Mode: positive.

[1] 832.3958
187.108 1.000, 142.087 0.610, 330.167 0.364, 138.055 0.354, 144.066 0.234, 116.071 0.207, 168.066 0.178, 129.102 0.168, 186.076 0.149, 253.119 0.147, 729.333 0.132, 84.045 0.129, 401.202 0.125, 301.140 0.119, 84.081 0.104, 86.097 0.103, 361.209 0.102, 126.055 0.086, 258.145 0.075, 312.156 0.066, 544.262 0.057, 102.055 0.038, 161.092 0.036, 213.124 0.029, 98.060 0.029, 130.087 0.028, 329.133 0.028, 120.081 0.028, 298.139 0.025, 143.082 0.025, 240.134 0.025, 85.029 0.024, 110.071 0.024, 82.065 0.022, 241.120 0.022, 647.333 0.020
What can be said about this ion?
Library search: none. No formula scored well. Fragments with one fitting formula: 168.066 C8H10NO3+, 144.066 C6H10NO3+, 142.087 C7H12NO2+, 138.055 C7H8NO2+, 129.102 C6H13N2O+, 116.071 C5H10NO2+, 84.081 C5H10N+, 84.045 C4H6NO+. RT = 3.8 min

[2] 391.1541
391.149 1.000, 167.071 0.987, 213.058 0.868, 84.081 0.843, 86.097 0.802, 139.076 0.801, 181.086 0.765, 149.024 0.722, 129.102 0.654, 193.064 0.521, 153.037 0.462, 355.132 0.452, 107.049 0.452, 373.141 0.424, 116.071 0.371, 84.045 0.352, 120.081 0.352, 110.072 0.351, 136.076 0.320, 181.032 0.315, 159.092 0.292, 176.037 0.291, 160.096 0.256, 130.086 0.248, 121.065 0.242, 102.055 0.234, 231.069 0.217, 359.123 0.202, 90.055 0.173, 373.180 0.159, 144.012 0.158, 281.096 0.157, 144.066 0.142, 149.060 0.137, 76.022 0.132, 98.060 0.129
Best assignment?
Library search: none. Formula candidates: C16H27N2O7S+ (91% of fragment height). If right, neutral C16H26N2O7S, [M+H]+. Fragments with one fitting formula: 129.102 C6H13N2O+, 120.081 C8H10N+, 116.071 C5H10NO2+, 107.049 C7H7O+, 86.097 C5H12N+, 84.081 C5H10N+, 84.045 C4H6NO+. RT = 3.7 min

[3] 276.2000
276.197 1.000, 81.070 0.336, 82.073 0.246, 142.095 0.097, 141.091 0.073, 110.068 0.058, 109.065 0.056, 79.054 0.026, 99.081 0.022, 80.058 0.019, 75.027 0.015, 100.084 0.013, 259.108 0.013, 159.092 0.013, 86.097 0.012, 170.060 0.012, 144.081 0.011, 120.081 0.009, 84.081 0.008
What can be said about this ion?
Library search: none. No formula scored well. Fragments with one fitting formula: 99.081 C6H11O+. RT = 3.6 min

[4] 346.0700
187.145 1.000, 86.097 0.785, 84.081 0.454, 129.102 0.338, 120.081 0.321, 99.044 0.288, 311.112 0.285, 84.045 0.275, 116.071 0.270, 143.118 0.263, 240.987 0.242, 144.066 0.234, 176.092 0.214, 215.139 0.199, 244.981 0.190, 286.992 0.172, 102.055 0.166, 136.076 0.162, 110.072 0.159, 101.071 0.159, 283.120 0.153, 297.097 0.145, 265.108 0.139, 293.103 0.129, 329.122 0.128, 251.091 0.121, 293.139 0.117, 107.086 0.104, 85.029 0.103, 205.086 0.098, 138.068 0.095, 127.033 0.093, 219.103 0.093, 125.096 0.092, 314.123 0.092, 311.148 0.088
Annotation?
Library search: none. No formula scored well. Fragments with one fitting formula: 143.118 C7H15N2O+, 129.102 C6H13N2O+, 120.081 C8H10N+, 116.071 C5H10NO2+, 99.044 C5H7O2+, 86.097 C5H12N+, 84.081 C5H10N+, 84.045 C4H6NO+. RT = 3.9 min

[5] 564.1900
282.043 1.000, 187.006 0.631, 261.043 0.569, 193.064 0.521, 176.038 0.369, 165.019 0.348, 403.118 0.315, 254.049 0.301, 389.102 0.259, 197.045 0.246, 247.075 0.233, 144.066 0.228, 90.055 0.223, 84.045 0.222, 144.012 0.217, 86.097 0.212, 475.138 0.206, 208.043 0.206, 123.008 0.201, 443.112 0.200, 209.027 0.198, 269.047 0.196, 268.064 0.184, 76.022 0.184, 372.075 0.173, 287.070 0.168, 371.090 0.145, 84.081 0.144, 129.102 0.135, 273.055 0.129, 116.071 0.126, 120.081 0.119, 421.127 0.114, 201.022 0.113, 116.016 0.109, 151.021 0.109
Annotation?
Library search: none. No formula scored well. Fragments with one fitting formula: 144.066 C6H10NO3+, 129.102 C6H13N2O+, 120.081 C8H10N+, 116.071 C5H10NO2+, 90.055 C3H8NO2+, 86.097 C5H12N+, 84.081 C5H10N+, 84.045 C4H6NO+. RT = 4.3 min

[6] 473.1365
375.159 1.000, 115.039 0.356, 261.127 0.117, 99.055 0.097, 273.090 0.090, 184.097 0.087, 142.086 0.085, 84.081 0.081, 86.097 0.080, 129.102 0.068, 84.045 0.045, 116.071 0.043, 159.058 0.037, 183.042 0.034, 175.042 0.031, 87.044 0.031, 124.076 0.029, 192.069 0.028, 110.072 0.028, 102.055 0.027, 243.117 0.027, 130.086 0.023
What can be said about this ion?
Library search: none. Formula candidates: C16H30N2O10PS+ (97% of fragment height). If C16H30N2O10PS+: peaks explained: 375.159 C16H27N2O6S+, 115.039 C5H7O3+. Precursor loses H3PO4 to 375.159. RT = 3.6 min

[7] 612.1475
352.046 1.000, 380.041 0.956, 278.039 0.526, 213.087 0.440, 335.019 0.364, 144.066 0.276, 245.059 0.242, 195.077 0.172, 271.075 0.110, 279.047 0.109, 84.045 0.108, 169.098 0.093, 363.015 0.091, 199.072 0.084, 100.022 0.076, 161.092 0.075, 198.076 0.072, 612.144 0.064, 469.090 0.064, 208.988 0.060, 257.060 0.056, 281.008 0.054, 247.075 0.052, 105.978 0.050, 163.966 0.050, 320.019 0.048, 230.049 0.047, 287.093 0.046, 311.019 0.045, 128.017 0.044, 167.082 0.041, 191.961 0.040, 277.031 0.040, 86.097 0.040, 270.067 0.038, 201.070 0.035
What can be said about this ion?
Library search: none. Formula candidates: C28H26N3O13+ (94% of fragment height). Fragments with one fitting formula: 169.098 C8H13N2O2+, 161.092 C6H13N2O3+, 144.066 C6H10NO3+, 84.045 C4H6NO+. RT = 3.8 min

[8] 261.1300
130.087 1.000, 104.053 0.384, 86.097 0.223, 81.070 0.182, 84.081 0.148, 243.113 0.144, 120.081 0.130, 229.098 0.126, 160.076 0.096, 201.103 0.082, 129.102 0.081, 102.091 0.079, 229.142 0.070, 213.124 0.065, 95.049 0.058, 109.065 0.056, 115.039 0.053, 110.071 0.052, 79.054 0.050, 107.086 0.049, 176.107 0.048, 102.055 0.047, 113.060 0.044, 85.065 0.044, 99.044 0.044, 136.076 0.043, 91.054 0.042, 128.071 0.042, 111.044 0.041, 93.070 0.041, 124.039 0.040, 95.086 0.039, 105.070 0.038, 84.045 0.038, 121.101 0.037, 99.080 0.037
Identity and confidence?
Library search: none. No formula scored well. Fragments with one fitting formula: 109.065 C7H9O+, 95.049 C6H7O+, 81.070 C6H9+, 79.054 C6H7+. RT = 3.3 min

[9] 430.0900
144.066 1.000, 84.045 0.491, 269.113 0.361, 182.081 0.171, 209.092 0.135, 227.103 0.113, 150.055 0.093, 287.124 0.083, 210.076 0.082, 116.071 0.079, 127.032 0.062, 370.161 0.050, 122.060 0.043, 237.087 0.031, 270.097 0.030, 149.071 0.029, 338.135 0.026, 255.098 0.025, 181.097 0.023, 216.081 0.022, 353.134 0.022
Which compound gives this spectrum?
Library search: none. No formula scored well. Fragments with one fitting formula: 144.066 C6H10NO3+, 116.071 C5H10NO2+, 84.045 C4H6NO+. RT = 3.7 min

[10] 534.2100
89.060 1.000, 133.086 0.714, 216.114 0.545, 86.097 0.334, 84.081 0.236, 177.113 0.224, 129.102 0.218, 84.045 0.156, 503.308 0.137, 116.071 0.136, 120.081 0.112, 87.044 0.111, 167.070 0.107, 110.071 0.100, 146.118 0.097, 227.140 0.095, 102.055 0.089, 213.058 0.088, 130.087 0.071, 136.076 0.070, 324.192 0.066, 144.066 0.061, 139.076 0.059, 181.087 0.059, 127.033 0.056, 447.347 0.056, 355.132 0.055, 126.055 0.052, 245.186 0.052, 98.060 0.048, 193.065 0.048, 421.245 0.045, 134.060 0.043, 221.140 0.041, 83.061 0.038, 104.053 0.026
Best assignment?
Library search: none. No formula scored well. Fragments with one fitting formula: 133.086 C6H13O3+, 129.102 C6H13N2O+, 120.081 C8H10N+, 116.071 C5H10NO2+, 89.060 C4H9O2+, 86.097 C5H12N+, 84.081 C5H10N+, 84.045 C4H6NO+. RT = 4.2 min

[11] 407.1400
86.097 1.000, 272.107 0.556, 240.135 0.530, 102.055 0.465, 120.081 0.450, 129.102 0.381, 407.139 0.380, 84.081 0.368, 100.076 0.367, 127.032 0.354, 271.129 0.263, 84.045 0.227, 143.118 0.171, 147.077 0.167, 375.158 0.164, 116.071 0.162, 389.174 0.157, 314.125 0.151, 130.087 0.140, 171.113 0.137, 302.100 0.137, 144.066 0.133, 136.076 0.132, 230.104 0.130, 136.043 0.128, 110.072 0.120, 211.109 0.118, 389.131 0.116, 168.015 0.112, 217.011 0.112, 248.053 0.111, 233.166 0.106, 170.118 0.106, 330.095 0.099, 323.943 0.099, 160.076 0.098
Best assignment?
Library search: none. No formula scored well. Fragments with one fitting formula: 143.118 C7H15N2O+, 129.102 C6H13N2O+, 120.081 C8H10N+, 102.055 C4H8NO2+, 100.076 C5H10NO+, 86.097 C5H12N+, 84.081 C5H10N+, 84.045 C4H6NO+. RT = 4.0 min

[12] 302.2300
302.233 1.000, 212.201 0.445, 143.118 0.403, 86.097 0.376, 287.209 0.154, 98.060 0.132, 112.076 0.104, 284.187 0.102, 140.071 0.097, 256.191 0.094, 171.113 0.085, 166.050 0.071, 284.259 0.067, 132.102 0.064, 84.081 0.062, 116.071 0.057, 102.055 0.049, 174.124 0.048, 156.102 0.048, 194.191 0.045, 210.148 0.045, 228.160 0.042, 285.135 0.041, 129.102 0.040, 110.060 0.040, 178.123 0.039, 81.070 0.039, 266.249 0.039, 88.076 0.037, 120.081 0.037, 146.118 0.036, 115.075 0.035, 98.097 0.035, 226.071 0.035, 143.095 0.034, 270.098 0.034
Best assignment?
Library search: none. No formula scored well. Fragments with one fitting formula: 102.055 C4H8NO2+, 98.097 C6H12N+, 98.060 C5H8NO+, 88.076 C4H10NO+, 86.097 C5H12N+, 84.081 C5H10N+, 81.070 C6H9+. RT = 4.3 min

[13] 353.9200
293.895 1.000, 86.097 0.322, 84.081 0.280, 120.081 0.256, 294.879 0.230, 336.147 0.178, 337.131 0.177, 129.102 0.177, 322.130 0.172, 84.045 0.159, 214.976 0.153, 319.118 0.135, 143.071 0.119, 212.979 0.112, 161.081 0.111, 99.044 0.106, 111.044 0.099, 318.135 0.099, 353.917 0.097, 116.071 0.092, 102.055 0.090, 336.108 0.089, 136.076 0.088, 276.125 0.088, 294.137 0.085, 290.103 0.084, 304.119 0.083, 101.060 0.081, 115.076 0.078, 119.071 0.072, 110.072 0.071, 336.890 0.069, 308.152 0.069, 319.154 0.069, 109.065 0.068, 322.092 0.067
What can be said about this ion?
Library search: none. No formula scored well. Fragments with one fitting formula: 143.071 C7H11O3+, 129.102 C6H13N2O+, 120.081 C8H10N+, 111.044 C6H7O2+, 99.044 C5H7O2+, 86.097 C5H12N+, 84.081 C5H10N+, 84.045 C4H6NO+. RT = 4.1 min

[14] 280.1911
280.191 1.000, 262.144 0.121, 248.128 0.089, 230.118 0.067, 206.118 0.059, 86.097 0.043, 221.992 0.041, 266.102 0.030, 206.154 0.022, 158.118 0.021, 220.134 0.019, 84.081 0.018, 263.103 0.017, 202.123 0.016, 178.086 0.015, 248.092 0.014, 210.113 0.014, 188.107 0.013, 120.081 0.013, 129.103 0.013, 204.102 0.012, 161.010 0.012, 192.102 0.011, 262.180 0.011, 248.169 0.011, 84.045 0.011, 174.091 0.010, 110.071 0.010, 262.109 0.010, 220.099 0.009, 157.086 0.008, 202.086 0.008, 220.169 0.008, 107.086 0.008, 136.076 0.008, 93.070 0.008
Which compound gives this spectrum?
Fragments: 206.154 C13H20NO+, 206.118 C12H16NO2+, 158.118 C8H16NO2+, 86.097 C5H12N+. Ion formula probably C16H26NO3+. RT = 3.9 min

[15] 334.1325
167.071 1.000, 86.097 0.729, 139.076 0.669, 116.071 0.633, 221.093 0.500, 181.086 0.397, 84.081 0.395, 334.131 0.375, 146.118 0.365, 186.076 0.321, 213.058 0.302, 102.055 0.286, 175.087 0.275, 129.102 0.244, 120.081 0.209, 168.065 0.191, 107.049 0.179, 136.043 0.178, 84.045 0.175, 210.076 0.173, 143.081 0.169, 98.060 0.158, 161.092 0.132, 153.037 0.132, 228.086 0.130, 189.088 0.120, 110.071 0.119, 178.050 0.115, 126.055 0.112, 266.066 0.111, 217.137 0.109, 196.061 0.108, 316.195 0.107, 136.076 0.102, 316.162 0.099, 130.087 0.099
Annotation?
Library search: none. No formula scored well. Fragments with one fitting formula: 146.118 C7H16NO2+, 139.076 C8H11O2+, 129.102 C6H13N2O+, 120.081 C8H10N+, 116.071 C5H10NO2+, 102.055 C4H8NO2+, 86.097 C5H12N+, 84.081 C5H10N+. RT = 3.6 min

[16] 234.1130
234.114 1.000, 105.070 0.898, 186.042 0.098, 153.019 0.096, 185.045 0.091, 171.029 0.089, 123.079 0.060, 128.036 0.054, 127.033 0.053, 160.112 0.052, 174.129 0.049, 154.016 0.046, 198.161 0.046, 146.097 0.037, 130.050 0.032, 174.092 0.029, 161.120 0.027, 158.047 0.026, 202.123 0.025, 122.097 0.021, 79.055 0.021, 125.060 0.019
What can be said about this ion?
Main product ions: 160.112 C11H14N+, 146.097 C10H12N+, 105.070 C8H9+. Ion formula probably C13H16NO3+. RT = 3.5 min

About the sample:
Source given for the study: environmental samples
MS platform: Q Exactive
Material: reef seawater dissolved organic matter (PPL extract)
Extract: solid-phase extraction (PPL)
Setting: coral reef, Moorea
Project: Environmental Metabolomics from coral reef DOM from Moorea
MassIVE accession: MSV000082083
